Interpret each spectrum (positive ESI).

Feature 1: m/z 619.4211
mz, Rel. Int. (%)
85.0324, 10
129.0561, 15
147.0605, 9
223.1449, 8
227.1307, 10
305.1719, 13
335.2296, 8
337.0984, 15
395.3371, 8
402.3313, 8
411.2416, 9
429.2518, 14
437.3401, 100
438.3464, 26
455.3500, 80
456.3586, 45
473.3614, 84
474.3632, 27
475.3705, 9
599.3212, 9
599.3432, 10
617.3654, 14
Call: Mass differences fit C6H10O4 to 473.3614. Likely formula C36H58O8 ([M+H]+, ion C36H59O8+). Observed at 302 s.
Candidates, with the chance of each: Prosapogenin D, CC1OC(OC2CCC3(C)C(CCC4(C)C3C=CC3=C5CC(C)(C)CCC5(CO)C(O)CC34C)C2(C)CO)C(O)C(O)C1O as [M+H]+ 15%; CC1OC(OC2CCC3(C)C(CCC4(C)C3CC(O)C35OC(=O)C6(CCC(C)(C)CC63)CCC45C)C2(C)C)C(O)C(O)C1O as [M+H]+ 5%; Prosaikogenin G, CC1OC(OC2CCC3(C)C(CCC4(C)C3C=CC35OCC6(CCC(C)(C)CC63)C(O)CC45C)C2(C)CO)C(O)C(O)C1O as [M+H]+ 5%; CC1OC(OC2CCC3(C)C(CCC4(C)C3C(O)C=C3C5CC(C)(C)CCC5(CO)C(O)CC34C)C2(C)CO)C(O)C(O)C1O as [M+H-H2O]+ 3%; other 72%

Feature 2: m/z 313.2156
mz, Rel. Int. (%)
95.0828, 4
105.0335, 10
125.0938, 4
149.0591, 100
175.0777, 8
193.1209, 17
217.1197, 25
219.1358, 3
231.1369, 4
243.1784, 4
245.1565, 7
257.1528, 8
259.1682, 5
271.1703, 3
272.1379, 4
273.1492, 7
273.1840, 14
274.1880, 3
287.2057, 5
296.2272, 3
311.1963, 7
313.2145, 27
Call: Peaks explained: 193.1209 C12H17O2+, 149.0591 C9H9O2+. Best ion formula, uncertain: C21H29O2+. Observed at 350 s.
Candidates, with the chance of each: CCCC=Cc1cc(O)c2c(c1)OC(C)(CCC=C(C)C)C=C2 as [M+H]+ 14%; Cannabielsoin, C=C(C)C1CCC(C)(O)C2Oc3cc(CCCCC)cc(O)c3C12 as [M+H-H2O]+ 9%; 2-methyl-2-(4-methylpent-3-enyl)-7-pent-4-enylchromen-5-ol, C=CCCCc1cc(O)c2c(c1)OC(C)(CCC=C(C)C)C=C2 as [M+H]+ 5%; other 72%

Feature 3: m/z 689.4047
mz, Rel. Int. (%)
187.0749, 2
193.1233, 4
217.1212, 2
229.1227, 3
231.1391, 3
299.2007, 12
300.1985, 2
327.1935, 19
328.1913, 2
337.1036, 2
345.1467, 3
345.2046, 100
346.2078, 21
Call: [2M+H]+ of C21H28O4; best candidate, uncertain: 11-Nor-9-carboxy-.DELTA.9-THC, CCCCCc1cc(O)c2c(c1)OC(C)(C)C1CCC(C(=O)O)=CC21. This ion alone may not settle the call. Observed at 354 s.

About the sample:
Organism or sample type: Homo sapiens
MS platform: maXis
Preparation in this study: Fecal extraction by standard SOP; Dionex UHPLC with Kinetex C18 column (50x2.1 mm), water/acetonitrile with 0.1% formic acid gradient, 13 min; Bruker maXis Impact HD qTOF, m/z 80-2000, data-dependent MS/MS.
Material: feces
Data set: Danone fermentation study
MassIVE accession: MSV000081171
